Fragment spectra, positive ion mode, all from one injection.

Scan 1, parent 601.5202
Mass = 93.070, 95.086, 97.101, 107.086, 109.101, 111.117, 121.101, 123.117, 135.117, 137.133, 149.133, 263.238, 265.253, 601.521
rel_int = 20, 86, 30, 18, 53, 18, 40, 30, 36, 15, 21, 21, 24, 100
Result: Likely formula C39H70O5 ([M+H-H2O]+, ion C39H69O4+). Confidence 0.84. Observed at 15.9 min.
Peaks: 601.521 C39H69O4+ precursor; 265.253 C18H33O+; 263.238 C18H31O+; 149.133 C11H17+; 137.133 C10H17+; 135.117 C10H15+; 123.117 C9H15+; 121.101 C9H13+; 111.117 C8H15+; 109.101 C8H13+; 107.086 C8H11+; 97.101 C7H13+; 95.086 C7H11+; 93.070 C7H9+

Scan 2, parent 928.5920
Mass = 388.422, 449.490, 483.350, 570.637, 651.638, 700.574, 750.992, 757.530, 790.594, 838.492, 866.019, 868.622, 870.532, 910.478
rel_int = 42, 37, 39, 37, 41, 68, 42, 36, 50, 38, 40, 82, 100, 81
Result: Tentative composition C49H87NO13P+. A better scan would help confirm this. Observed at 17.1 min.

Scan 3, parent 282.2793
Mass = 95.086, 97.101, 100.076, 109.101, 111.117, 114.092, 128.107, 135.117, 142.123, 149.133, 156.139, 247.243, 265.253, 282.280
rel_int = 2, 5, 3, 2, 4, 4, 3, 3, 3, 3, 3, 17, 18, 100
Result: Tentatively the lipid FA 18:1 amide (C18H35NO, [M+H]+). Confidence 0.61. Observed at 15.5 min.
Peaks: 282.280 C18H36NO+ precursor; 265.253 C18H33O+ (loss of NH3); 247.243 C18H31+ (loss of H2O + NH3); 156.139 C9H18NO+ (loss of C9H18); 149.133 C11H17+ (loss of C7H19NO); 142.123 C8H16NO+ (loss of C10H20); 135.117 C10H15+ (loss of C8H21NO); 128.107 C7H14NO+ (loss of C11H22); 114.092 C6H12NO+ (loss of C12H24); 111.117 C8H15+ (loss of C10H21NO); 109.101 C8H13+ (loss of C10H23NO); 100.076 C5H10NO+ (loss of C13H26); 97.101 C7H13+ (loss of C11H23NO); 95.086 C7H11+ (loss of C11H25NO)

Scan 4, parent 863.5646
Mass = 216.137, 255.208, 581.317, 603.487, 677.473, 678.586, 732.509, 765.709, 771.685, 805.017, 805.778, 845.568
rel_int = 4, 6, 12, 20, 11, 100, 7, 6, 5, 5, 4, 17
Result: Tentative composition C45H84O13P+. This ion alone may not settle the call. Observed at 17.4 min.

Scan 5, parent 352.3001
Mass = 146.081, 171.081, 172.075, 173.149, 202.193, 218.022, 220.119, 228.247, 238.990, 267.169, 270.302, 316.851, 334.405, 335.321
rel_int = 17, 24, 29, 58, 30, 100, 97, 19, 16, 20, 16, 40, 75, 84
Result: Fragments with one fitting formula: 146.081 C6H12NO3+. Observed at 15.7 min.

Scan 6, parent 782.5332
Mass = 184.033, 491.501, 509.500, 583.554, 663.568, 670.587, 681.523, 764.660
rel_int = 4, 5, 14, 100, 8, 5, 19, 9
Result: Tentative composition C43H77NO9P+. Observed at 17.0 min.
Peaks: 681.523 C40H74O6P+ (loss of C3H3NO3)

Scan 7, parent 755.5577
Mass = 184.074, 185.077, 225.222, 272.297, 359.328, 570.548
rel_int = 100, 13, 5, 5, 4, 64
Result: Candidate ion formulas, none certain: C45H75N2O7+ (75% of fragment height). Observed at 16.6 min.

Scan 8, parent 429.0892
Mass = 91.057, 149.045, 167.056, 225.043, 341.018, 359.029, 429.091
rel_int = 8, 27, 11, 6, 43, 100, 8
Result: Likely siloxane background ion. Confidence 0.95. Observed at 16.8 min.

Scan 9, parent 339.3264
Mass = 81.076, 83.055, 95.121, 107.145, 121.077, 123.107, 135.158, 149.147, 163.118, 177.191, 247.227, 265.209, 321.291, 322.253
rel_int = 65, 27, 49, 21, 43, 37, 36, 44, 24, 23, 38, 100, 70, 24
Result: Tentative composition C22H43O2+. Much of the strong signal is not assigned to this ion. Observed at 15.6 min.

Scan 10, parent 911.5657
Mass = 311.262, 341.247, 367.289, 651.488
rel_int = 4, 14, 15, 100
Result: Ion formula C49H84O13P+; adduct and structure open. A better scan would help confirm this. Observed at 17.2 min.

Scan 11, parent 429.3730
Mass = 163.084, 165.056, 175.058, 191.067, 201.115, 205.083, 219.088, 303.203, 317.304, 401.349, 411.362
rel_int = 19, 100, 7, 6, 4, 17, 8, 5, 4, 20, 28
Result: Ion formula C29H49O2+; adduct and structure open. A better scan would help confirm this. Much of the strong signal is not assigned to this ion. Observed at 16.3 min.

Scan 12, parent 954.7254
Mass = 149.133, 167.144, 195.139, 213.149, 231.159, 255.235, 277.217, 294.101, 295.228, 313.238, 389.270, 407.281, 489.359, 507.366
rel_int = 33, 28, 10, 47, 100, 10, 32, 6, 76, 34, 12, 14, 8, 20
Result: Fragments with one fitting formula: 167.144 C11H19O+, 149.133 C11H17+. Observed at 15.9 min.

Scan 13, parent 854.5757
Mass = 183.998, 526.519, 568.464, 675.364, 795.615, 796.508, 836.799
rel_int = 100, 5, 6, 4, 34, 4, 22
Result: Tentative composition C43H85NO13P+. A better scan would help confirm this. Much of the strong signal is not assigned to this ion. Observed at 17.1 min.

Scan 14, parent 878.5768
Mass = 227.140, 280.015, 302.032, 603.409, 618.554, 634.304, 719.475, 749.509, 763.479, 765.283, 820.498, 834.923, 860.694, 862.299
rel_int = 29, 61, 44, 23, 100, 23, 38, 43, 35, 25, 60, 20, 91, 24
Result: Tentative composition C45H85NO13P+. A better scan would help confirm this. Observed at 15.9 min.

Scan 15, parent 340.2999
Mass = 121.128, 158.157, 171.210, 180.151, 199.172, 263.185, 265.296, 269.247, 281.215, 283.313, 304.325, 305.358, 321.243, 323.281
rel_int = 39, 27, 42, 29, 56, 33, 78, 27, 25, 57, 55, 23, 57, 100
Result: Ion formula C24H38N+; adduct and structure open. A better scan would help confirm this. Much of the strong signal is not assigned to this ion. Observed at 15.4 min.

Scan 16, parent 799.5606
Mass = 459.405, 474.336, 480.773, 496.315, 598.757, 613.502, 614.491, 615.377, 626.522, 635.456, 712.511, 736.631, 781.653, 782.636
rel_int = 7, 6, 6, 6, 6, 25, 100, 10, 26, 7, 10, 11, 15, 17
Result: Tentative composition C43H80N2O9P+. Observed at 17.0 min.
Peaks: 615.377 C31H56N2O8P+ (loss of C12H24O); 614.491 C35H69NO5P+ (loss of C8H11NO4); 474.336 C25H49NO5P+; 459.405 C27H55O5+

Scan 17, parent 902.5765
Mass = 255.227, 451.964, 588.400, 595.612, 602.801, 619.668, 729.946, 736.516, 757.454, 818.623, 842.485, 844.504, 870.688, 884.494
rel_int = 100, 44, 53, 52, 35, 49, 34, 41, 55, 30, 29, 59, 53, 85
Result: Tentative composition C47H85NO13P+. A better scan would help confirm this. Observed at 15.9 min.

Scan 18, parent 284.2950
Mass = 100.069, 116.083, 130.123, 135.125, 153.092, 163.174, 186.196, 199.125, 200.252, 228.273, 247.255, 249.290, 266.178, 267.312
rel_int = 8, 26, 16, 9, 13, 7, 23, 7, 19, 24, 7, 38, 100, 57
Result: Tentative composition C18H38NO+. Much of the strong signal is not assigned to this ion. Observed at 15.3 min.

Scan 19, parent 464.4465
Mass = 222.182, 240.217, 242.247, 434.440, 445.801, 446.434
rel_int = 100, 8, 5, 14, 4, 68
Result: Ion formula C30H58NO2+; adduct and structure open. A better scan would help confirm this. Much of the strong signal is not assigned to this ion. Observed at 16.9 min.

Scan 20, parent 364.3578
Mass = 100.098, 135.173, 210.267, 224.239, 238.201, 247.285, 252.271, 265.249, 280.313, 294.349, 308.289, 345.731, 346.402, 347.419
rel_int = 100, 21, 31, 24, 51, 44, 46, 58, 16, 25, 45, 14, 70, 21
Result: Ion formula C24H46NO+; adduct and structure open. A better scan would help confirm this. Much of the strong signal is not assigned to this ion. Observed at 16.3 min.

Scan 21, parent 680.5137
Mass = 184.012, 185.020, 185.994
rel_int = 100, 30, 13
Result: Tentative composition C36H73NO8P+. The selected precursor is its M+2 isotope peak. Observed at 16.5 min.

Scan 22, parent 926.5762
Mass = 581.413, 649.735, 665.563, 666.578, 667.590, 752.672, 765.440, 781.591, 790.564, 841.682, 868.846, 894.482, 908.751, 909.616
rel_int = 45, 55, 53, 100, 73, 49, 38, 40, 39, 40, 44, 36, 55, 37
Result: Tentative composition C49H85NO13P+. A better scan would help confirm this. Observed at 15.3 min.

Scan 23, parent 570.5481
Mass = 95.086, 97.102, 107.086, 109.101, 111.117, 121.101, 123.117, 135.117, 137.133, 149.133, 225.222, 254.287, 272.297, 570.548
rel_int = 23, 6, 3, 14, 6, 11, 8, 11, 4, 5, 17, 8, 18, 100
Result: Tentative composition C35H72NO4+. A better scan would help confirm this. Confidence 0.66. Observed at 16.4 min.
Peaks: 570.548 C35H72NO4+ precursor; 225.222 C15H29O+; 149.133 C11H17+; 137.133 C10H17+; 135.117 C10H15+; 123.117 C9H15+; 121.101 C9H13+; 111.117 C8H15+; 109.101 C8H13+; 107.086 C8H11+; 97.102 C7H13+; 95.086 C7H11+

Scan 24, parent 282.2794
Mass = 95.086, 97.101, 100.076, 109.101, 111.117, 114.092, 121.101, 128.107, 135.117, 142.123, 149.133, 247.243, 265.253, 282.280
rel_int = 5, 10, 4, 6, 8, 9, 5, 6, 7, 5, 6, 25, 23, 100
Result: Tentatively the lipid FA 18:1 amide (C18H35NO, [M+H]+). Confidence 0.61. Observed at 16.9 min.
Peaks: 282.280 C18H36NO+ precursor; 265.253 C18H33O+ (loss of NH3); 247.243 C18H31+ (loss of H2O + NH3); 149.133 C11H17+ (loss of C7H19NO); 142.123 C8H16NO+ (loss of C10H20); 135.117 C10H15+ (loss of C8H21NO); 128.107 C7H14NO+ (loss of C11H22); 121.101 C9H13+ (loss of C9H23NO); 114.092 C6H12NO+ (loss of C12H24); 111.117 C8H15+ (loss of C10H21NO); 109.101 C8H13+ (loss of C10H23NO); 100.076 C5H10NO+ (loss of C13H26); 97.101 C7H13+ (loss of C11H23NO); 95.086 C7H11+ (loss of C11H25NO)

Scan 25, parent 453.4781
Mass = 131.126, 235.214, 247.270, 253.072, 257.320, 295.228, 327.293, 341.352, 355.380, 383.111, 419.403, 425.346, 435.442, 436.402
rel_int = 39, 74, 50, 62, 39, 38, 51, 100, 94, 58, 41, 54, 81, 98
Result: Tentative composition C29H61N2O+. A better scan would help confirm this. Much of the strong signal is not assigned to this ion. Observed at 15.3 min.

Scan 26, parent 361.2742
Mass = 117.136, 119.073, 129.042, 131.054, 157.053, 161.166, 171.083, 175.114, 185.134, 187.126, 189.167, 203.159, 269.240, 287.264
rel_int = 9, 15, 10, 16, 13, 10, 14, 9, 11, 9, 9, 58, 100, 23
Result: Ion formula C23H37O3+; adduct and structure open. A better scan would help confirm this. Much of the strong signal is not assigned to this ion. Observed at 17.0 min.

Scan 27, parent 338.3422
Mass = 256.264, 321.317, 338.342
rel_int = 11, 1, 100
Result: Likely formula C22H43NO ([M+H]+, ion C22H44NO+). Confidence 0.75. Observed at 15.8 min.
Possible structures for C22H43NO [M+H]+ (probability): N-cyclohexylhexadecanamide, CCCCCCCCCCCCCCCC(=O)NC1CCCCC1 (11%); other (89%)
Peaks: 338.342 C22H44NO+ precursor; 321.317 C22H41O+ (loss of NH3); 256.264 C16H34NO+ (loss of C6H10)

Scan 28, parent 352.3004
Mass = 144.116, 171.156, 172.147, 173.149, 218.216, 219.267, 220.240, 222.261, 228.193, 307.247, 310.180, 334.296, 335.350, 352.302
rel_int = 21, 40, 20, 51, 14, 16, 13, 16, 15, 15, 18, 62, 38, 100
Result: No annotation. Observed at 16.4 min.

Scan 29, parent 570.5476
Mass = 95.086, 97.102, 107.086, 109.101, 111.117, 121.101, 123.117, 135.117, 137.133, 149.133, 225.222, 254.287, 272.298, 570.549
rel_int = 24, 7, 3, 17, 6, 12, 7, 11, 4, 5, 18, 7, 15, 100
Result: Candidate ion formulas, none certain: C35H72NO4+ (76% of fragment height). Fragments with one fitting formula: 149.133 C11H17+, 137.133 C10H17+, 135.117 C10H15+, 123.117 C9H15+, 121.101 C9H13+, 111.117 C8H15+, 109.101 C8H13+, 107.086 C8H11+, 97.102 C7H13+, 95.086 C7H11+. Observed at 16.9 min.

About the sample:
Sample origin: Homo sapiens
Instrument: LTQ Orbitrap Velos
Sample: strain: HEK293T-ACE2; treatment: SARS-CoV-2 infection (USA-WA1/2020); material: cells
Dataset: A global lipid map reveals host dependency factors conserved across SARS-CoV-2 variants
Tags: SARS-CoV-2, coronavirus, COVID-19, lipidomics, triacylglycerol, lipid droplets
